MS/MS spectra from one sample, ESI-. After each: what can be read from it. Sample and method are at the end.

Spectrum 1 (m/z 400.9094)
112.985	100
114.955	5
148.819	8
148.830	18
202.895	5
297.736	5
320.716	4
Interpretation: Reads as inorganic or metal-containing ion. The spectrum may be mixed. RT = 6.1 min Collision energy 30.

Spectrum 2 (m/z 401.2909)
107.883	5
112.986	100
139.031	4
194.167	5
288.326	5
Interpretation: Ion formula probably C22H41O6-. Some main peaks are unassigned, so the spectrum may be mixed. RT = 5.9 min Collision energy 30.

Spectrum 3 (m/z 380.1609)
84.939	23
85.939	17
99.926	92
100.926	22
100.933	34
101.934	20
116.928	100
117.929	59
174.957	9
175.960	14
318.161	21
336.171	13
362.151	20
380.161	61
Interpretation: Neutral losses: H2O to 362.151, CO2 to 336.171. RT = 5.9 min Collision energy 30.

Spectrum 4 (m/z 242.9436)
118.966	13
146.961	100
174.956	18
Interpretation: Reads as inorganic or metal-containing ion. A better scan would help confirm this. RT = 5.9 min Collision energy 30.

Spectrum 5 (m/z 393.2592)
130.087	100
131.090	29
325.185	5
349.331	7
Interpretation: Formula candidates: C22H37N2O2S- 0.58. If right, neutral C22H38N2O2S, [M-H]-. RT = 5.9 min Collision energy 30.

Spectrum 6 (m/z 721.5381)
116.023	7
116.922	7
125.983	7	C4NO4-
127.051	28	C5H7N2O2-
145.062	19	C5H9N2O3-
281.249	24	C18H33O2-
302.072	7
439.282	39	C23H39N2O6-
659.082	8
721.537	100	precursor
Interpretation: Ion formula probably C41H73N2O8-. RT = 5.9 min Collision energy 30.

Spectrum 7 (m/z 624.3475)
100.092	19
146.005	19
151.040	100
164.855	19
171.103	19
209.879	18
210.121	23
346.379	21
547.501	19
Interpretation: Ion formula probably C33H51O11-. The selected precursor is its M+1 isotope peak. RT = 6.0 min Collision energy 30.

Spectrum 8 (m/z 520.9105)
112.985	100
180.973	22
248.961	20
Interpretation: Reads as inorganic or metal-containing ion. RT = 5.9 min Collision energy 30.

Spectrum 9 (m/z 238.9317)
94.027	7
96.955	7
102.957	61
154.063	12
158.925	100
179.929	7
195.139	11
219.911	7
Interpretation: Reads as inorganic or metal-containing ion. A better scan would help confirm this. RT = 6.1 min Collision energy 30.

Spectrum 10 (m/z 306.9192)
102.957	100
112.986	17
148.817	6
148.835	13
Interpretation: Reads as inorganic or metal-containing ion. RT = 6.0 min Collision energy 30.

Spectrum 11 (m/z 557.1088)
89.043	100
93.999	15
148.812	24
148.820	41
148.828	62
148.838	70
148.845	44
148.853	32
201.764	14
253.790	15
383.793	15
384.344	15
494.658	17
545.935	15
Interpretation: Reads as inorganic or metal-containing ion. RT = 6.0 min Collision energy 30.

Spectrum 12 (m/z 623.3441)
78.959	13
151.040	100	C8H7O3-
242.961	10
246.069	10	C17H10O2-•
280.187	10
292.909	11
307.190	12	C18H27O4-
350.780	12
350.844	15
368.860	10
457.206	11	C22H33O10-
477.858	11
530.930	10
567.101	10
Interpretation: Ion formula probably C33H51O11-. RT = 6.1 min Collision energy 30.

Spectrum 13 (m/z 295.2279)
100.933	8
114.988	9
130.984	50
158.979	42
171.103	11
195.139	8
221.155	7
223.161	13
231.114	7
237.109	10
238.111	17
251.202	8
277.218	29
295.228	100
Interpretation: The ion is C18H31O3-. RT = 5.9 min Collision energy 30.

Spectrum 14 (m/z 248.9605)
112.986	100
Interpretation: Reads as inorganic or metal-containing ion. RT = 5.9 min Collision energy 30.

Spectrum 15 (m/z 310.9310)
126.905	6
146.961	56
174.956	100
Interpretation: Reads as inorganic or metal-containing ion. A better scan would help confirm this. The spectrum may be mixed. RT = 5.9 min Collision energy 30.

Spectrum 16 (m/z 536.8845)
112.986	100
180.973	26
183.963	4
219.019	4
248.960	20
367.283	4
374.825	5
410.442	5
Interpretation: Reads as inorganic or metal-containing ion. RT = 5.9 min Collision energy 30.

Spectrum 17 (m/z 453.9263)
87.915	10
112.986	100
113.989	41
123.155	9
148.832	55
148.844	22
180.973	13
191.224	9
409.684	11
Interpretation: Reads as inorganic or metal-containing ion. RT = 6.1 min Collision energy 30.

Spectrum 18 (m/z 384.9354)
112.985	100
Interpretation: Likely salt cluster ion: C6O6F9Na2-. RT = 6.0 min Collision energy 30.

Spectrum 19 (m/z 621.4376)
137.097	16	C9H13O-
139.113	26	C9H15O-
155.107	23	C9H15O2-
165.129	20	C11H17O-
171.103	76	C9H15O3-
185.118	16	C10H17O3-
193.123	25	C12H17O2-
209.118	53	C12H17O3-
211.134	24	C12H19O3-
247.207	23	C17H27O-
291.197	100	C18H27O3-
293.212	66	C18H29O3-
309.207	24	C18H29O4-
311.223	96	C18H31O4-
Interpretation: Ion formula probably C36H61O8-. A better scan would help confirm this. RT = 5.8 min Collision energy 30.

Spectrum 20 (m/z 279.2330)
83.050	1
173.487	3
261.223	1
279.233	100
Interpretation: The ion is C18H31O2-. A better scan would help confirm this. RT = 6.1 min Collision energy 30.

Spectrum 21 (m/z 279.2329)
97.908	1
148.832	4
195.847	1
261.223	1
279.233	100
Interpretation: Reads as inorganic or metal-containing ion. RT = 5.8 min Collision energy 30.

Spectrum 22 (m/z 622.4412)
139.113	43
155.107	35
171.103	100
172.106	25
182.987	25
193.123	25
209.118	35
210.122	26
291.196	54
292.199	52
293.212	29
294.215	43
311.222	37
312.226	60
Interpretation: Ion formula probably C36H61O8-. The selected precursor is its M+1 isotope peak. RT = 5.9 min Collision energy 30.

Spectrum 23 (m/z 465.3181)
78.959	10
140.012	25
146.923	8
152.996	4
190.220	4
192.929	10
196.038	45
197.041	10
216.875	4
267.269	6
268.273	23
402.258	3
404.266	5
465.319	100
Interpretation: The ion is C23H47NO6P-. The selected precursor is its M+1 isotope peak. RT = 6.0 min Collision energy 30.

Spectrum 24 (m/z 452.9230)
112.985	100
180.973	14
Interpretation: Likely salt cluster ion: C7H7O14Na6-. RT = 5.9 min Collision energy 30.

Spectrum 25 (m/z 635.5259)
279.233	100	C18H31O2-
Interpretation: Ion formula probably C39H71O6-. A better scan would help confirm this. RT = 5.8 min Collision energy 30.

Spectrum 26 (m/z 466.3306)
78.959	5	O3P-
136.036	1
140.012	14	C2H7NO4P-
196.038	3	C5H11NO5P-
199.838	2
226.008	1
243.220	1
399.943	2
405.277	14	C21H42O5P- (loss of C2H7NO)
466.330	100	precursor
Interpretation: A weak lead: LPE O-18:0, C23H50NO6P, [M-H]-. RT = 6.1 min Collision energy 30.

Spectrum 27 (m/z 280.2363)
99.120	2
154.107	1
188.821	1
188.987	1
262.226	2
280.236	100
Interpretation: Ion formula probably C18H31O2-. The selected precursor is its M+1 isotope peak. RT = 5.8 min Collision energy 30.

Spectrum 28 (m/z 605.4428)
89.043	7
112.985	11
139.113	6	C9H15O-
171.102	10	C9H15O3-
197.118	5	C11H17O3-
211.134	25	C12H19O3-
291.197	10	C18H27O3-
293.213	39	C18H29O3-
310.214	8	C18H30O4-•
311.223	25	C18H31O4-
415.322	4	C27H43O3-
505.355	4	C30H49O6-
587.430	9	C36H59O6- (loss of H2O)
605.443	100	precursor
Interpretation: Ion formula probably C36H61O7-. RT = 5.9 min Collision energy 30.

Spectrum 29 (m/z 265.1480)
96.960	89	HO4S-
112.985	8
135.957	4
142.167	4
234.973	4
265.148	100	precursor
Interpretation: Tentatively Dodecyl sulfate, CCCCCCCCCCCCOS(=O)(=O)O or a related isomer (C12H26O4S, [M-H]-). RT = 5.9 min Collision energy 30.
Chance of each structure for C12H26O4S [M-H]-: Dodecyl sulfate, CCCCCCCCCCCCOS(=O)(=O)O: 0.52 | not listed: 0.48

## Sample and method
Organism: Helicoverpa armigera
MS platform: Thermo Fusion Tribrid Orbitrap
Preparation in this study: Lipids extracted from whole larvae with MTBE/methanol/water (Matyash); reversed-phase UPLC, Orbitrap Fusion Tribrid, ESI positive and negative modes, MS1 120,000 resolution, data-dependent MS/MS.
Time: mid response (12-24 h)
Treatment: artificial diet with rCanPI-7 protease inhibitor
Medium: artificial diet
Method: negative mode
Material: whole larvae
Data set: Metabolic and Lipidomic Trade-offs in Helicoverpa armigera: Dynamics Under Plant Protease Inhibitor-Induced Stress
